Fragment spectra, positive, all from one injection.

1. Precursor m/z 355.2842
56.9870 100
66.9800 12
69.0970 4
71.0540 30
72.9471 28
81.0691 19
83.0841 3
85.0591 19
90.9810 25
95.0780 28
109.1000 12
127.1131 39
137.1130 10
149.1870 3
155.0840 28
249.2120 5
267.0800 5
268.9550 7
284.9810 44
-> Best ion formula, uncertain: C21H39O4+. Some main peaks are unassigned, so the spectrum may be mixed. RT 22.4 min.

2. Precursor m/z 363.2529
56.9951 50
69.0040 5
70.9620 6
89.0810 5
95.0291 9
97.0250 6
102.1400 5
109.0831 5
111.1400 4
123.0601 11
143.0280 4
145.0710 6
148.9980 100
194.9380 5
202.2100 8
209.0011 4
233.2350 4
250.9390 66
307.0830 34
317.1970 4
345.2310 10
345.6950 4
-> Best ion formula, uncertain: C22H35O4+. Some main peaks are unassigned, so the spectrum may be mixed. RT 22.4 min.

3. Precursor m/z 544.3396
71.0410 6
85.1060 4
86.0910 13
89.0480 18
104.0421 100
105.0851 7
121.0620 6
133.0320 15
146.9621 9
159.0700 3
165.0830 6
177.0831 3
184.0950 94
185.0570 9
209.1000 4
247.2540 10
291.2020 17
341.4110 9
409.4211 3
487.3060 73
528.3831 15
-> Best ion formula, uncertain: C26H52NNaO7P+. This ion alone may not settle the call. RT 22.4 min.

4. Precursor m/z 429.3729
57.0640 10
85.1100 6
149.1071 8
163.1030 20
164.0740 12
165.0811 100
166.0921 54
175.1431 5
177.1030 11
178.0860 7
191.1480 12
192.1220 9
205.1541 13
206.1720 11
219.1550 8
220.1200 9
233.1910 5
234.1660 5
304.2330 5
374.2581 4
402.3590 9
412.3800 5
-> Best ion formula, uncertain: C29H49O2+. This scan alone may not settle the call. Some main peaks are unassigned, so the spectrum may be mixed. RT 22.4 min.

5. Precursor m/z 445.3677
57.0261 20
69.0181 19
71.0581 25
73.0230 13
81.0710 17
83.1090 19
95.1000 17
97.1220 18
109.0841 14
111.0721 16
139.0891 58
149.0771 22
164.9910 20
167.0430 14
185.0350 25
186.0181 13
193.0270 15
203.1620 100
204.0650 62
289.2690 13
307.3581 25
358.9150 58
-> Likely siloxane background ion. This scan alone may not settle the call. RT 22.4 min.

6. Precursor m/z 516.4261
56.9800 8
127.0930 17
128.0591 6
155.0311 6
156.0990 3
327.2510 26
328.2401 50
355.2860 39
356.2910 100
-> Likely formula C29H54O6 ([M+NH4]+, ion C29H58NO6+). This scan alone may not settle the call. RT 22.4 min.
Peak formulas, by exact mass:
- 327.2510 C19H35O4+

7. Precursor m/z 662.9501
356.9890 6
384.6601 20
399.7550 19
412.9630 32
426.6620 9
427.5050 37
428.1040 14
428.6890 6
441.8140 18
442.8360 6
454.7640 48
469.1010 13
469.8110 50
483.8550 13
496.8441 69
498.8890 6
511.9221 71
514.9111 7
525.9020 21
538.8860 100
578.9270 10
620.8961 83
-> Likely inorganic or metal-containing ion. RT 22.4 min.

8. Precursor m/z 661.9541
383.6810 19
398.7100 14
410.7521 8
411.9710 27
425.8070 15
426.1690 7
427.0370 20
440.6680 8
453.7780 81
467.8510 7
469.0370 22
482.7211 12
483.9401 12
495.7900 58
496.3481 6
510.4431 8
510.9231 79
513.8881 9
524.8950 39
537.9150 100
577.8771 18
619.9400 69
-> Likely inorganic or metal-containing ion. RT 22.4 min.

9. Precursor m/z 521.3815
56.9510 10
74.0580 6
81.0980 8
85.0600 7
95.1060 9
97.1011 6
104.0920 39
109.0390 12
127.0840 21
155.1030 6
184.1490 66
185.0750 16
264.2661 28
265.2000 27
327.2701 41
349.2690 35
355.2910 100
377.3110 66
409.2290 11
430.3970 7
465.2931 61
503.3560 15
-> The ion is C29H54NaO6+. This scan alone may not settle the call. RT 22.4 min.

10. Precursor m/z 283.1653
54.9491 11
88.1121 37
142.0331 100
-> Best ion formula, uncertain: C14H23N2O4+. This scan alone may not settle the call. Some main peaks are unassigned, so the spectrum may be mixed. RT 22.4 min.

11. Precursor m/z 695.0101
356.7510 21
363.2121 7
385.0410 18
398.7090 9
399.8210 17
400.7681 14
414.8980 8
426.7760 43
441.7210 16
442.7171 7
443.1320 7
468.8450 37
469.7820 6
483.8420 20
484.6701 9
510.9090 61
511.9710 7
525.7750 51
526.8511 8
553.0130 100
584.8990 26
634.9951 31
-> Likely inorganic or metal-containing ion. RT 22.4 min.

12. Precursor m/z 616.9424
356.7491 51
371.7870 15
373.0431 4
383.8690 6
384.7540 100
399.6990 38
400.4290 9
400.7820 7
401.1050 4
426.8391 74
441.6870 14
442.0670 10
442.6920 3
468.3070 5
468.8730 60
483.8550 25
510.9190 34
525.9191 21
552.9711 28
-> Likely inorganic or metal-containing ion. RT 22.4 min.

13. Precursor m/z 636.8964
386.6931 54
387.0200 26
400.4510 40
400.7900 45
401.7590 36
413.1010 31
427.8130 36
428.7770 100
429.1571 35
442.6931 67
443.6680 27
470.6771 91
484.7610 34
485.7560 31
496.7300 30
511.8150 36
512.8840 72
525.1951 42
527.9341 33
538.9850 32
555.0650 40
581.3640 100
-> Likely inorganic or metal-containing ion. RT 22.4 min.

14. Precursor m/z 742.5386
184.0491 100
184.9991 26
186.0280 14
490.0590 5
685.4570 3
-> Best ion formula, uncertain: C41H77NO8P+. Likely class: Glycerophospholipids. This scan alone may not settle the call. RT 22.4 min.
Peak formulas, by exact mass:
- 184.9991 C7H6O4P+

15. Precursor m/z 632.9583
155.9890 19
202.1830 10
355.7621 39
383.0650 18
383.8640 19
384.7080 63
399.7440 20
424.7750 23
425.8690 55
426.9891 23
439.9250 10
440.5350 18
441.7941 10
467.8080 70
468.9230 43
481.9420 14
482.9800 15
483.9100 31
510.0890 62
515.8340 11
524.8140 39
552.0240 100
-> Likely inorganic or metal-containing ion. RT 22.4 min.

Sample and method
Species: Homo sapiens
Instrument: Orbitrap Eclipse
Study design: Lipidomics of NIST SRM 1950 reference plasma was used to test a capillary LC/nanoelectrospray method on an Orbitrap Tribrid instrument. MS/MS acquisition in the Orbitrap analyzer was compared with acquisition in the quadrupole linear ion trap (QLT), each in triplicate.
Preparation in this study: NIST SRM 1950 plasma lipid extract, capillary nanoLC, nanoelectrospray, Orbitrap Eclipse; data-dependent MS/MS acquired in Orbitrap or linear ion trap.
Method: MS/MS in quadrupole linear ion trap
Material: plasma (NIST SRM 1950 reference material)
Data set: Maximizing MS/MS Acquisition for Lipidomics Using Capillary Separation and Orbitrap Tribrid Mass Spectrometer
